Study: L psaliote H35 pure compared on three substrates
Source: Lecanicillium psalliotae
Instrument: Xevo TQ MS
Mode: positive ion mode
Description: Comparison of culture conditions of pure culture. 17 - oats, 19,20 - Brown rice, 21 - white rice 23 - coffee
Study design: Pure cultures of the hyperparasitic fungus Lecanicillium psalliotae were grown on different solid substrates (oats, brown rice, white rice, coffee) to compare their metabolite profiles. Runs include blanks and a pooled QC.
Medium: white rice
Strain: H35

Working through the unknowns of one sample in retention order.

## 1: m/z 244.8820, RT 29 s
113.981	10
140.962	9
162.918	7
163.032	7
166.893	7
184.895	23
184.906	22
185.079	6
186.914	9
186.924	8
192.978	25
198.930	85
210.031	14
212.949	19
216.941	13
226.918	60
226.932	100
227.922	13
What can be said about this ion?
Reads as inorganic or metal-containing ion.

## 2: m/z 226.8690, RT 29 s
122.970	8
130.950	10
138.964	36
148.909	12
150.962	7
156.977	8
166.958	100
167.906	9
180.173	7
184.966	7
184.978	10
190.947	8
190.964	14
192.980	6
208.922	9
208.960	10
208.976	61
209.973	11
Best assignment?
Reads as inorganic or metal-containing ion.

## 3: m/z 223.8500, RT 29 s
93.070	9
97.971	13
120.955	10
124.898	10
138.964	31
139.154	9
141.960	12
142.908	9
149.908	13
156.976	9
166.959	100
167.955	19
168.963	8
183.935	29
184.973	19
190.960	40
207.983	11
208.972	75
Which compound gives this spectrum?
Reads as inorganic or metal-containing ion.

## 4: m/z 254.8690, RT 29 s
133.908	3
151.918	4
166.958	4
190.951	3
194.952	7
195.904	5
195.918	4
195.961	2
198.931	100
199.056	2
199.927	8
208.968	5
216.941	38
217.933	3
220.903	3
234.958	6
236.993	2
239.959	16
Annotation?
Reads as inorganic or metal-containing ion.

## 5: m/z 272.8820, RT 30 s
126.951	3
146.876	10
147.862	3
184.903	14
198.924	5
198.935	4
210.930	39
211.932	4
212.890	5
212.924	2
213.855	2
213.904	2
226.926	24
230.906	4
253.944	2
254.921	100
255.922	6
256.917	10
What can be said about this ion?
Reads as inorganic or metal-containing ion.

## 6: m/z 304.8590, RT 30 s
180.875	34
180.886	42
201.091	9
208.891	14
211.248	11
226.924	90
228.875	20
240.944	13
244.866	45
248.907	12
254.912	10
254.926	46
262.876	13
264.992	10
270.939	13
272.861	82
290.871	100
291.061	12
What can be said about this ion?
Reads as inorganic or metal-containing ion.

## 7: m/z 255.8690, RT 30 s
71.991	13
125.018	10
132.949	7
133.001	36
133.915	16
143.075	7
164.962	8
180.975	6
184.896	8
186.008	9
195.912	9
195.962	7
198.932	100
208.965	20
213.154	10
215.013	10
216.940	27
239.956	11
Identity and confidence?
Reads as inorganic or metal-containing ion.

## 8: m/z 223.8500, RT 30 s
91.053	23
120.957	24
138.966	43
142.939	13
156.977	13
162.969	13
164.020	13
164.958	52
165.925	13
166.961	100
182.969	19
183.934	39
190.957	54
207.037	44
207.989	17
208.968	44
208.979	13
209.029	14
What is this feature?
Reads as inorganic or metal-containing ion.

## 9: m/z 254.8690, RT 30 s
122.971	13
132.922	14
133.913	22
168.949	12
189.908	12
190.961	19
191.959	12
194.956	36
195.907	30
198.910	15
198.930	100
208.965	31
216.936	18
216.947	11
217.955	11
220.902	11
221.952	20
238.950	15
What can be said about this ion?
Reads as inorganic or metal-containing ion.

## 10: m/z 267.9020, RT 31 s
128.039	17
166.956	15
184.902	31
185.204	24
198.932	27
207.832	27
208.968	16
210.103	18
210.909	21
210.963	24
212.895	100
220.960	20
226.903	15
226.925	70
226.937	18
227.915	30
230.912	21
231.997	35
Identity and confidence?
Reads as inorganic or metal-containing ion.

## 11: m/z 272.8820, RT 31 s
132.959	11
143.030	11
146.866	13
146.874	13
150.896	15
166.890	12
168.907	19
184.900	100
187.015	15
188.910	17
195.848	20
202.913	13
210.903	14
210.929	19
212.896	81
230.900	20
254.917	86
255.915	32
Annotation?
Reads as inorganic or metal-containing ion.

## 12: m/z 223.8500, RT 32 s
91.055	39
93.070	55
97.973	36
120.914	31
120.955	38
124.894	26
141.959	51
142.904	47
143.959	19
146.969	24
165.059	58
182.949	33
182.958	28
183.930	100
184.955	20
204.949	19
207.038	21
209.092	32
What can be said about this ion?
No confident formula. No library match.

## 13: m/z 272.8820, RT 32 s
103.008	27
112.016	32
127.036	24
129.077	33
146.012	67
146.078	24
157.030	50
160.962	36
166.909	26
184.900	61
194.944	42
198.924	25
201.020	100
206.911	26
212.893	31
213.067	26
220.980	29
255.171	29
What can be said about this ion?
Reads as inorganic or metal-containing ion. A better scan would help confirm this.

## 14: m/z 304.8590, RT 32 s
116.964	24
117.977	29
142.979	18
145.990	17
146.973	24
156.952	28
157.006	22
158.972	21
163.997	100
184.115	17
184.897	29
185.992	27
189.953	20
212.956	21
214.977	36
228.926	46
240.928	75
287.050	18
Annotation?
Reads as inorganic or metal-containing ion.

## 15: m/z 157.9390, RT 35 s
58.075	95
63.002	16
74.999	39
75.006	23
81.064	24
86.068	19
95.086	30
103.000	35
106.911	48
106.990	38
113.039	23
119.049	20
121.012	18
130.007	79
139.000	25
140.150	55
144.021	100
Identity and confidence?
No confident formula. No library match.

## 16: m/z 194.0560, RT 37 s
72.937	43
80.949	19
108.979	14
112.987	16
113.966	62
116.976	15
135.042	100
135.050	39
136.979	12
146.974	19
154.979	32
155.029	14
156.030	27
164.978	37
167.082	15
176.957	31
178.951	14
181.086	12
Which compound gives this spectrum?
No confident formula. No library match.

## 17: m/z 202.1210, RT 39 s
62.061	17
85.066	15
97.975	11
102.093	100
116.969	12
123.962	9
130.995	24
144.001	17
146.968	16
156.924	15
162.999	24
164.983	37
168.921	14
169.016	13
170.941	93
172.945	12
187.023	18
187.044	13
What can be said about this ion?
By mass alone: 62.061 C2H8NO+. No confident formula. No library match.

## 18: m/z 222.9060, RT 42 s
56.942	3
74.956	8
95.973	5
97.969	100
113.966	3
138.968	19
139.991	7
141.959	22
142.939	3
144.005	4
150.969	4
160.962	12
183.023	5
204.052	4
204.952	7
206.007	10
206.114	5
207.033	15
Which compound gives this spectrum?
Reads as inorganic or metal-containing ion.

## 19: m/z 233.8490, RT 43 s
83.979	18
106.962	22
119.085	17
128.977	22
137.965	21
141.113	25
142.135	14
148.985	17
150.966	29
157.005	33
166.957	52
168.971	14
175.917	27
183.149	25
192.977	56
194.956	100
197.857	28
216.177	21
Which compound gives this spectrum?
Best ion formula, uncertain: C4BrCl2NNa+. Some main peaks are unassigned, so the spectrum may be mixed.

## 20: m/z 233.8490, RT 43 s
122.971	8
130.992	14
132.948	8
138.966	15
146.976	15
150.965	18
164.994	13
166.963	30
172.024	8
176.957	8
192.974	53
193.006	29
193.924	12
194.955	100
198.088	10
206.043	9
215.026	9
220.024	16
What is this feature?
Best ion formula, uncertain: C4BrCl2NNa+. Some main peaks are unassigned, so the spectrum may be mixed.

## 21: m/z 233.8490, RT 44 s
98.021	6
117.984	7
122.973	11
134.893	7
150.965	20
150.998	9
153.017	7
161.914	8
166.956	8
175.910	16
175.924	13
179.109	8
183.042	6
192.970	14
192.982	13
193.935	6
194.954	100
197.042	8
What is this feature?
Best ion formula, uncertain: C4BrCl2NNa+. Some main peaks are unassigned, so the spectrum may be mixed.

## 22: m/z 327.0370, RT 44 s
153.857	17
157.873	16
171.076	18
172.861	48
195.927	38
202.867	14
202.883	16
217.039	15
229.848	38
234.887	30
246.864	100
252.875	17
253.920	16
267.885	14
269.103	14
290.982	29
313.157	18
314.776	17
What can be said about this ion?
Reads as inorganic or metal-containing ion.

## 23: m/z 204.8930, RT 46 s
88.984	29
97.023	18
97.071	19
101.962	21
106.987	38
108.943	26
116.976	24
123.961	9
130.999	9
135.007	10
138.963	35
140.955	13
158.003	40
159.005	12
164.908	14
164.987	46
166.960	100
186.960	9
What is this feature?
Reads as inorganic or metal-containing ion.

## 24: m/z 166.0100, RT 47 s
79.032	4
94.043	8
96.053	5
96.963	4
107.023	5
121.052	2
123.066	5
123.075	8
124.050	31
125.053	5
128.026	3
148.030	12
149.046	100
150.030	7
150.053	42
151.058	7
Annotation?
Reads as siloxane background ion.

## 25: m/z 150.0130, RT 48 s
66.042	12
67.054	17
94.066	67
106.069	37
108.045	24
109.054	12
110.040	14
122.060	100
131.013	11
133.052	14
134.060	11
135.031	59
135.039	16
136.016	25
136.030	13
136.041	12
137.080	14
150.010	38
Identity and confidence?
No confident formula. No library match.
